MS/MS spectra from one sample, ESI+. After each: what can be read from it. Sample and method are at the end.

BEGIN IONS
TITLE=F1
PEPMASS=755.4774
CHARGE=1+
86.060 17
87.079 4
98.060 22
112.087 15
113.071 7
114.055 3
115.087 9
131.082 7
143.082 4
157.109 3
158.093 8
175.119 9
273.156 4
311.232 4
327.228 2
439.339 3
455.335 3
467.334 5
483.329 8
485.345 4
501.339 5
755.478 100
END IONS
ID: By mass alone: 143.082 C6H11N2O2+, 131.082 C5H11N2O2+, 115.087 C5H11N2O+, 114.055 C5H8NO2+, 113.071 C5H9N2O+, 86.060 C4H8NO+. Elutes at 215 s.

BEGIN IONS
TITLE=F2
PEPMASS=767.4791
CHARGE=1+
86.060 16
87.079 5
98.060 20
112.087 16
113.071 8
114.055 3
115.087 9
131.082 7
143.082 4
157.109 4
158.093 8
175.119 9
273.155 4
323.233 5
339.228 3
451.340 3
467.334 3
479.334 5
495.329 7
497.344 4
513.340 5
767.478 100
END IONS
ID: By mass alone: 143.082 C6H11N2O2+, 131.082 C5H11N2O2+, 115.087 C5H11N2O+, 114.055 C5H8NO2+, 113.071 C5H9N2O+, 112.087 C5H10N3+, 86.060 C4H8NO+. Elutes at 216 s.

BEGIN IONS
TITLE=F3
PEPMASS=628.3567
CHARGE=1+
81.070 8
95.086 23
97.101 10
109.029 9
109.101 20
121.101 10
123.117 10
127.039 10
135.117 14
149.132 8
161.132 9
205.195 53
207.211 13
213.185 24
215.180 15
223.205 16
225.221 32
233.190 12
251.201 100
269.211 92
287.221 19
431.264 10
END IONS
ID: By mass alone: 161.132 C12H17+, 149.132 C11H17+, 135.117 C10H15+, 123.117 C9H15+, 121.101 C9H13+, 109.101 C8H13+, 109.029 C6H5O2+, 97.101 C7H13+, 95.086 C7H11+, 81.070 C6H9+. Elutes at 217 s.

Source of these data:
Source: Amycolatopsis
Acquired on: Q-Exactive
Preparation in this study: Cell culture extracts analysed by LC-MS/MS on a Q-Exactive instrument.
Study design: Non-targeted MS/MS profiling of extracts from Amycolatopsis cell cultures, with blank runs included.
Run details: method: Q-Exactive LC-MS/MS; material: cell culture extract
Study: Amycolatopsis Extracts
